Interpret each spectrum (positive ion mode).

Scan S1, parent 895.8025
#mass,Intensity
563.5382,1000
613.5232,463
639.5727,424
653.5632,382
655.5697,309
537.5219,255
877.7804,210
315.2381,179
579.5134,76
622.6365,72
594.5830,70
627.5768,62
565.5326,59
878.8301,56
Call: Ion formula probably C59H107O5+. Elutes at 71.7 min.

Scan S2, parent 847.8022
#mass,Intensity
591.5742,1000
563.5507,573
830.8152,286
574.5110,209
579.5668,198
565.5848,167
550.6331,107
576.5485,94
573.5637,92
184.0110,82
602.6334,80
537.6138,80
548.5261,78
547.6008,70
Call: Ion formula probably C55H107O5+. Elutes at 72.6 min.

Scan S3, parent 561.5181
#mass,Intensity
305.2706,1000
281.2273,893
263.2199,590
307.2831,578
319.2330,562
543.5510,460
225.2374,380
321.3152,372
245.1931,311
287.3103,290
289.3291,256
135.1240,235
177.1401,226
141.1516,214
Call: Unknown. Elutes at 71.3 min.

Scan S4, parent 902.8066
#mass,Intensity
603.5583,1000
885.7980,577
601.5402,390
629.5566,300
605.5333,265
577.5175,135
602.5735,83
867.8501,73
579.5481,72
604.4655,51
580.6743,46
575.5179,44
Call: The ion is C57H108NO6+. This scan alone may not settle the call. Elutes at 73.5 min.

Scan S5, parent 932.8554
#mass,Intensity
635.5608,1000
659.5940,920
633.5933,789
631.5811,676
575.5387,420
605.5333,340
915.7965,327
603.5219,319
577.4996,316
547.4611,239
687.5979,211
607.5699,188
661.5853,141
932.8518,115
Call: Ion formula probably C59H114NO6+. Elutes at 72.4 min.

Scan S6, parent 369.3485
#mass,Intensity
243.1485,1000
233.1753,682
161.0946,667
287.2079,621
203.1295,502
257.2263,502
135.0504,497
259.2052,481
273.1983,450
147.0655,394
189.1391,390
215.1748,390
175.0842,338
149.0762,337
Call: The ion is C27H45+. This scan alone may not settle the call. Much of the strong signal is not assigned to this ion. Elutes at 73.3 min.

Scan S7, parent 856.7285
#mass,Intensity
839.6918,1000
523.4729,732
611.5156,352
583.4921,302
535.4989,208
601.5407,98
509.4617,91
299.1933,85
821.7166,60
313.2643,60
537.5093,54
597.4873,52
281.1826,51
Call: Ion formula probably C54H98NO6+. This scan alone may not settle the call. Elutes at 68.6 min.

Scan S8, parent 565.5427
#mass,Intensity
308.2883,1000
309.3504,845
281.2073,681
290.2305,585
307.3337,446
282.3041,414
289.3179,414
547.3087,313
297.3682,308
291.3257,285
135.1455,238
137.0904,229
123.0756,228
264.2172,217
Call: Unassigned. Elutes at 72.0 min.

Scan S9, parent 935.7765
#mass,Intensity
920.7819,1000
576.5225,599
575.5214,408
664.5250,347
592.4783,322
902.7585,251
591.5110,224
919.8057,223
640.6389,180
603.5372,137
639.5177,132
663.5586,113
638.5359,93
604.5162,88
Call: Ion formula probably C60H104NO6+. The selected precursor is its M+1 isotope peak. Estimated probability 0.74. Elutes at 69.0 min.

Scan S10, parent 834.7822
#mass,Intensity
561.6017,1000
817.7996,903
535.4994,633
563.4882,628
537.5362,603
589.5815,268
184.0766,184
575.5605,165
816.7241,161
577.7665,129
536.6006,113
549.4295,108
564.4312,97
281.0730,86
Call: Ion formula probably C53H104NO5+. Elutes at 71.2 min.

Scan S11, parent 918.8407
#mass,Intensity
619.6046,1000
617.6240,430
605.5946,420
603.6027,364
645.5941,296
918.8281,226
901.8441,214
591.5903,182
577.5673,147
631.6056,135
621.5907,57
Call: The ion is C58H112NO6+. This scan alone may not settle the call. Elutes at 71.8 min.

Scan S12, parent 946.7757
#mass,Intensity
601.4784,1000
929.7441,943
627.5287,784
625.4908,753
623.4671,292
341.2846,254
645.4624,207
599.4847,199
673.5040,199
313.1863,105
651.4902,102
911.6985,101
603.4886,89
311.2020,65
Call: Likely formula C61H100O6 ([M+NH4]+, ion C61H104NO6+). Elutes at 69.4 min.

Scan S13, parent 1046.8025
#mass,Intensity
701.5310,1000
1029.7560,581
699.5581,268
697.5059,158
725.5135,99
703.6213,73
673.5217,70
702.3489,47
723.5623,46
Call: Ion formula probably C69H108NO6+. This scan alone may not settle the call. Elutes at 68.6 min.

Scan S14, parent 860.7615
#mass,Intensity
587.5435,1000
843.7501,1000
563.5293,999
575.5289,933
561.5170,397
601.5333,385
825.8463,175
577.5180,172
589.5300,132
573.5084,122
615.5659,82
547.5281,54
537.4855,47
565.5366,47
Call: Ion formula probably C54H102NO6+. Elutes at 69.8 min.

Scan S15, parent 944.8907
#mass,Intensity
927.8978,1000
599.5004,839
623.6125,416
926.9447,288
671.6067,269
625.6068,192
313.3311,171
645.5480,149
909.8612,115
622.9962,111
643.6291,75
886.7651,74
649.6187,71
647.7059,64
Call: Ion formula probably C61H118NO5+. Much of the strong signal is not assigned to this ion. Elutes at 73.1 min.

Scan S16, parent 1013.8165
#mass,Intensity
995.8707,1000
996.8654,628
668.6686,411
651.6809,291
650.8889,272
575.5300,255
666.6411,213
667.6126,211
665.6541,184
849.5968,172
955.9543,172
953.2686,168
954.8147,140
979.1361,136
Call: Ion formula probably C65H109N2O6+. This ion alone may not settle the call. Elutes at 69.2 min.

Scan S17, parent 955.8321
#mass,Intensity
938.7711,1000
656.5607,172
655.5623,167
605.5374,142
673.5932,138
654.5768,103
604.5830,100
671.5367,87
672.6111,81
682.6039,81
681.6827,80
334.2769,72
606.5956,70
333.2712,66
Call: Ion formula probably C60H111N2O6+. This ion alone may not settle the call. Elutes at 70.6 min.

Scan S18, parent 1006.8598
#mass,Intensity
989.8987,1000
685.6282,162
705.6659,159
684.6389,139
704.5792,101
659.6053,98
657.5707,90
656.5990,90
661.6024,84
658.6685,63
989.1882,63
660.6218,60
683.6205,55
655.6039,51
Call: Ion formula probably C65H114NO6+. The selected precursor is its M+2 isotope peak. Elutes at 71.1 min.

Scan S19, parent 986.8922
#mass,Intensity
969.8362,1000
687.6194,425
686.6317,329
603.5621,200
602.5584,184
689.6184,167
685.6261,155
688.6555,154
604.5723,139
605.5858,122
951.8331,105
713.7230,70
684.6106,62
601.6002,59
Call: Ion formula probably C63H118NO6+. The selected precursor is its M+2 isotope peak. Elutes at 72.2 min.

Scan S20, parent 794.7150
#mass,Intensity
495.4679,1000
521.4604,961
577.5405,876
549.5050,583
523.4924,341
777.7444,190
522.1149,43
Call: Ion formula probably C49H96NO6+. Elutes at 69.1 min.

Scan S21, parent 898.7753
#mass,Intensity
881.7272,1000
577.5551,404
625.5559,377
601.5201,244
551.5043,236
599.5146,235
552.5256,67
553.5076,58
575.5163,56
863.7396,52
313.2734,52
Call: Ion formula probably C57H104NO6+. Elutes at 73.6 min.

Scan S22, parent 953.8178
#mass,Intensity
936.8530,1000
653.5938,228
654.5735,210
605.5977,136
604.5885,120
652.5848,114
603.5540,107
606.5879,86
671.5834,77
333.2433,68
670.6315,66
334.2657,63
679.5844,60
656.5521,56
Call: The ion is C60H109N2O6+. This ion alone may not settle the call. Elutes at 70.0 min.

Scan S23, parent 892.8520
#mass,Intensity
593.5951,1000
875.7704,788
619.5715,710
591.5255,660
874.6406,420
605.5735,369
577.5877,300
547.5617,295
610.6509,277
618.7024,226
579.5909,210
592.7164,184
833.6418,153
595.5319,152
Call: Ion formula probably C57H112NO5+. The selected precursor is its M+2 isotope peak. Elutes at 72.7 min.

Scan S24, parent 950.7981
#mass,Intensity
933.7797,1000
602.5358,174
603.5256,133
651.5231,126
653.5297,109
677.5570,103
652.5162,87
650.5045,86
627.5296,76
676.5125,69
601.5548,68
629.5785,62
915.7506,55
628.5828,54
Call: Ion formula probably C61H106NO6+. The selected precursor is its M+2 isotope peak. Elutes at 69.4 min.

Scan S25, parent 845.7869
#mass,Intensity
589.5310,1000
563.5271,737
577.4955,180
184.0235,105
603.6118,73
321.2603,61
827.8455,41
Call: Ion formula probably C55H105O5+. This ion alone may not settle the call. Much of the strong signal is not assigned to this ion. Elutes at 72.0 min.

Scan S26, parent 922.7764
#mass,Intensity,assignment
577.5378,1000,
905.7765,587,C59H103NO5+•
649.5410,393,C43H71NO3+•
623.5172,160,
601.5326,142,C43H69O+
575.5221,125,C34H71O6+
625.5570,111,
663.7584,73,
311.1826,71,C17H27O5+
677.7432,62,
537.4807,50,
603.5092,47,C42H67O2+
576.6002,44,
Call: Ion formula probably C59H104NO6+. Likely class: Glycerolipids. Estimated probability 0.87. Elutes at 73.1 min.

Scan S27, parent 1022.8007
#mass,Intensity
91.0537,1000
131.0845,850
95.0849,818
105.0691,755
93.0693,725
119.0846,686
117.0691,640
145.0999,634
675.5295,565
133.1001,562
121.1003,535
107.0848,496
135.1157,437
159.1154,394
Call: Small ions: 159.1154 C12H15+, 145.0999 C11H13+, 135.1157 C10H15+, 133.1001 C10H13+, 131.0845 C10H11+, 121.1003 C9H13+, 119.0846 C9H11+, 117.0691 C9H9+, 107.0848 C8H11+, 105.0691 C8H9+, 95.0849 C7H11+, 93.0693 C7H9+, 91.0537 C7H7+. Commonly read as 91.0537 (benzyl or tropylium), though other structures fit. Elutes at 68.6 min.

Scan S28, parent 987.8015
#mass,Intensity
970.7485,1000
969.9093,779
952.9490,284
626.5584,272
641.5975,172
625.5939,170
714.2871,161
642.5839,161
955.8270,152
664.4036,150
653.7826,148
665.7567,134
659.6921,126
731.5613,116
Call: Ion formula probably C56H112N2O9P+. Elutes at 68.6 min.

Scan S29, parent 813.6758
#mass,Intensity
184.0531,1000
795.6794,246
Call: Ion formula probably C47H94N2O6P+. Elutes at 72.9 min.

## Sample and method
Species: Mus musculus
Study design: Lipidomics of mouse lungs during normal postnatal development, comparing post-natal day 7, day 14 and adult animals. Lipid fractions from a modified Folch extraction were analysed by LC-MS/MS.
Material: lung
Strain: C57BL/6J
Method: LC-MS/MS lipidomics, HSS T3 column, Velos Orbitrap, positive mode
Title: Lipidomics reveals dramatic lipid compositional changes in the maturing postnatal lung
